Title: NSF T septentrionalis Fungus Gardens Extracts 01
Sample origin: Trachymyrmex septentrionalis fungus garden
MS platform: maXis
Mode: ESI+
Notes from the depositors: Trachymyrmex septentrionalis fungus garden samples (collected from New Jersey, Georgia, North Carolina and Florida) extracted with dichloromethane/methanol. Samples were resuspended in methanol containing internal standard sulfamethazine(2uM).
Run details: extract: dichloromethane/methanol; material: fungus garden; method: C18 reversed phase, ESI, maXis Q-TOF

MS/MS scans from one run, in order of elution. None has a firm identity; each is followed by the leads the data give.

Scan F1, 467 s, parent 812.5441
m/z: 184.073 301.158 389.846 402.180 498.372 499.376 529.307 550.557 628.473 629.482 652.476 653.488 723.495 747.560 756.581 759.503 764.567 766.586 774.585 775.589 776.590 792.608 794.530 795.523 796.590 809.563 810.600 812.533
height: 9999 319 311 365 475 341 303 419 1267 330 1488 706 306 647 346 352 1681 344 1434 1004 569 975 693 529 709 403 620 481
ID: A weak lead: PC 36:5;O2, C44H78NO10P, [M+H]+. Estimated probability 0.60.

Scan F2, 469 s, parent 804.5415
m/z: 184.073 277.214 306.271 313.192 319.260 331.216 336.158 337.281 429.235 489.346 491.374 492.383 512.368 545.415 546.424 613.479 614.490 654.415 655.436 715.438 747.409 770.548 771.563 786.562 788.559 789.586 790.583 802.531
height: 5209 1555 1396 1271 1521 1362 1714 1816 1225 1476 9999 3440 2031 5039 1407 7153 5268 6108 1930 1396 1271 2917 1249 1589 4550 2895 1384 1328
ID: Ion formula probably C42H79NO11P+. A better scan would help confirm this. Estimated probability 0.75.

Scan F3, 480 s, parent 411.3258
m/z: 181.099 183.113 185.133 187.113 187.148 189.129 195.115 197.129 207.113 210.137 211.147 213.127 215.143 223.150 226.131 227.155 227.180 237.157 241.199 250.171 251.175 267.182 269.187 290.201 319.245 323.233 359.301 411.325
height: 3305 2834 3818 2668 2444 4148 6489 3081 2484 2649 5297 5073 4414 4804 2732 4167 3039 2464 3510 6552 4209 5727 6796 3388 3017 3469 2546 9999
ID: Ion formula probably C28H43O2+. Some main peaks are unassigned, so the spectrum may be mixed.

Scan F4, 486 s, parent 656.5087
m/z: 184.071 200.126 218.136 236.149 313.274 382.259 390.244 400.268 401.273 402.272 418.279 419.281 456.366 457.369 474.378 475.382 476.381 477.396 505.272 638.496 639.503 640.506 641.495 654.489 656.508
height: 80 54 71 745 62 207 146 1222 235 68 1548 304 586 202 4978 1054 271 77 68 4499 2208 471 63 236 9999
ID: Neutral losses: H2O to 638.496. Ion formula probably C37H70NO8+. Estimated probability 0.63.

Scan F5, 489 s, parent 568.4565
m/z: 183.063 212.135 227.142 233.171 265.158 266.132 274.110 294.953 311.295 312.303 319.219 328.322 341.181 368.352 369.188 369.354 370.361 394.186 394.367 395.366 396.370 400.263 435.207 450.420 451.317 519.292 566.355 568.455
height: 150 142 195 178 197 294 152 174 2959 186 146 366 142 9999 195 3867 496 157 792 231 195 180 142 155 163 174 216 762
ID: C33H62NO6+; most likely C33H61NO6 as [M+H]+. No structure assigned. Estimated probability 0.81.
Possible structures for C33H61NO6 [M+H]+ (probability): CCCCCCCCCCCCCCCCCC(=O)OCCN1C(C)(C)CC(OC(=O)CCC(=O)O)CC1(C)C (in silico) 21% | something else 79%

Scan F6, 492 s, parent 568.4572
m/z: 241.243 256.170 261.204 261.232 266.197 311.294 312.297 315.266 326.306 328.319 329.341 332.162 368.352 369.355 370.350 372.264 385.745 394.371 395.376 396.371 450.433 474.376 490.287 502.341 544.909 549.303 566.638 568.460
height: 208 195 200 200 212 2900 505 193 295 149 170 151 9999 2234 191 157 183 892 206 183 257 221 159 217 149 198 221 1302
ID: Ion formula probably C33H62NO6+. A better scan would help confirm this. Estimated probability 0.78.

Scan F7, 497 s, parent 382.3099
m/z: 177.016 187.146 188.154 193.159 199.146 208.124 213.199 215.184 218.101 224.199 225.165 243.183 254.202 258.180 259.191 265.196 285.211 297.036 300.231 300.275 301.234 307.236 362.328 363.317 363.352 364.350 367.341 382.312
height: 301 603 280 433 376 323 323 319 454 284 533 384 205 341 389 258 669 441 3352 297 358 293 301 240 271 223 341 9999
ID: Ion formula probably C26H40NO+.

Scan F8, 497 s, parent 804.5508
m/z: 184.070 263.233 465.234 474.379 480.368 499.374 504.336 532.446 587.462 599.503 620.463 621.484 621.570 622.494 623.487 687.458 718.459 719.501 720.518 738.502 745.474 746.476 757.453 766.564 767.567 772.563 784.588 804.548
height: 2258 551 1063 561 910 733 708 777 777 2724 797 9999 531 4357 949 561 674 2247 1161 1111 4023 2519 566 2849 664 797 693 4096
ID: Likely the lipid PC 36:4 (C44H80NO8P, [M+Na]+). Estimated probability 0.81.

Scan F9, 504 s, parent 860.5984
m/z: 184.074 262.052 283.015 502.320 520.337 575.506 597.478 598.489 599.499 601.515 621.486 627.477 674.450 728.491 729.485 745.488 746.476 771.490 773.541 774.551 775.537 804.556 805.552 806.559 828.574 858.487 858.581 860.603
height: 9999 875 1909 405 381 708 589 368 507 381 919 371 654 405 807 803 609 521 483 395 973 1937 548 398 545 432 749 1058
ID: Ion formula probably C46H87NO11P+.

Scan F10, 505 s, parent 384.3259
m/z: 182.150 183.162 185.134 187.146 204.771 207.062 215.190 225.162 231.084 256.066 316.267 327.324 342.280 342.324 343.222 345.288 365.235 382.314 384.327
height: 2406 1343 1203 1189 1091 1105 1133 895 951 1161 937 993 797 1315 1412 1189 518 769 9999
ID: Neutral losses: C3H6 to 342.280. Ion formula probably C26H42NO+. A better scan would help confirm this.

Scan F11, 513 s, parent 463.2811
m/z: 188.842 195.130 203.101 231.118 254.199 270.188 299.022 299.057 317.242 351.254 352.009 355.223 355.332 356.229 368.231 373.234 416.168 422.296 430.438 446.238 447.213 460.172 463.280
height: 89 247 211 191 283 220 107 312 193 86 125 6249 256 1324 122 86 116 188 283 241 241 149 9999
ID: Ion formula probably C28H40NaO4+. A better scan would help confirm this. Estimated probability 0.77.
Possible structures for C28H40O4 [M+Na]+ (probability): Jiangxienone, CC(C)C(C)C=CC(C)C1CCC2C(=CC(=O)OC3(C)CCC=CC3=O)C(=O)CCC21C 15% | something else 85%

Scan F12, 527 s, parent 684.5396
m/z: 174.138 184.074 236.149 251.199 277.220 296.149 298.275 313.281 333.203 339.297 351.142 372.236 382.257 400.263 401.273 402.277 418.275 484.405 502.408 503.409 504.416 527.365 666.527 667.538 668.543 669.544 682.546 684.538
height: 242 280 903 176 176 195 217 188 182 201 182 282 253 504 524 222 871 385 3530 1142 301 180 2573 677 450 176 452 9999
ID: Neutral losses: H2O to 666.527. Ion formula probably C39H74NO8+. Estimated probability 0.54.

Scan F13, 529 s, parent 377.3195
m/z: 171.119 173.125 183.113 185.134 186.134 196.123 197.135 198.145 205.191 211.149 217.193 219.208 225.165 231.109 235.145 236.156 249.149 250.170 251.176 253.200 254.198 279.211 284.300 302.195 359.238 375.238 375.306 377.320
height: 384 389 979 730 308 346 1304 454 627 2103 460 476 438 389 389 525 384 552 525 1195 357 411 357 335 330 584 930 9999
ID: Ion formula probably C28H41+.

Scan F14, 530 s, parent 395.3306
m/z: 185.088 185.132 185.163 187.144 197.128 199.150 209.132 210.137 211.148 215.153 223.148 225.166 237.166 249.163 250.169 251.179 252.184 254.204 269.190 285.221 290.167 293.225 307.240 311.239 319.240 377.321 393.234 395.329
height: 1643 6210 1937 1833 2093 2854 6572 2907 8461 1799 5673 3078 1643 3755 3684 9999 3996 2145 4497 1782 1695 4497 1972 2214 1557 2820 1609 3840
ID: Neutral losses: H2O to 377.321. The ion is C28H43O+.

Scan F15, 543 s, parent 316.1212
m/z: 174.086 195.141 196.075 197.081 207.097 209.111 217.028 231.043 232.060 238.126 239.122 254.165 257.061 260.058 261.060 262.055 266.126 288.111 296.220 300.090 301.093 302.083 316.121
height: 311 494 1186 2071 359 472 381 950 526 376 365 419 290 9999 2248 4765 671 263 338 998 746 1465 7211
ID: Neutral losses: C4H8 to 260.058. [M+H]+ of C17H18ClN3O; best candidate, uncertain: Bumetrizole, Cc1cc(-n2nc3ccc(Cl)cc3n2)c(O)c(C(C)(C)C)c1. A better scan would help confirm this. Estimated probability 0.58.
Possible structures for C17H18ClN3O [M+H]+ (probability): Bumetrizole, Cc1cc(-n2nc3ccc(Cl)cc3n2)c(O)c(C(C)(C)C)c1 58% | something else 42%

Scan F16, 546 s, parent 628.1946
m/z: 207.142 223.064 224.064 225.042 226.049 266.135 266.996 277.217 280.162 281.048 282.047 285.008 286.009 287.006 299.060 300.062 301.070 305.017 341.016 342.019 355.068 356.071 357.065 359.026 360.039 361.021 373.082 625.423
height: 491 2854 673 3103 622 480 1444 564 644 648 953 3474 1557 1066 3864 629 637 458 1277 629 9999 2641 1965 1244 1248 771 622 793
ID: Likely siloxane background ion. Estimated probability 0.95.

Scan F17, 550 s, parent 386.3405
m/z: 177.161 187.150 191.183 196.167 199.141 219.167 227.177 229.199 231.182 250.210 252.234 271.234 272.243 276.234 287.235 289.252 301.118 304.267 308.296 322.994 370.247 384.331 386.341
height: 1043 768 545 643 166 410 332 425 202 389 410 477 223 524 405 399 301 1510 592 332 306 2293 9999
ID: Ion formula probably C26H44NO+. A better scan would help confirm this.

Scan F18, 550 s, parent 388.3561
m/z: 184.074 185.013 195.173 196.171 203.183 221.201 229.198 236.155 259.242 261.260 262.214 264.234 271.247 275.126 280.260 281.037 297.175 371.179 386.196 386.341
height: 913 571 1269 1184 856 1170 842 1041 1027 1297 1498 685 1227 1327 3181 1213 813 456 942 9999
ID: Ion formula probably C26H46NO+. A better scan would help confirm this.

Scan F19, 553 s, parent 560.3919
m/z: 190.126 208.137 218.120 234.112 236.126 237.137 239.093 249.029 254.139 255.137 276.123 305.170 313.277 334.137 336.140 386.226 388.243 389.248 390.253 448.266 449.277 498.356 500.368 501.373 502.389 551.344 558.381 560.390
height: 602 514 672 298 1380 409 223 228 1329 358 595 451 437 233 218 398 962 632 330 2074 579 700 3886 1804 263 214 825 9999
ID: Ion formula probably C31H55NNaO6+. A better scan would help confirm this.
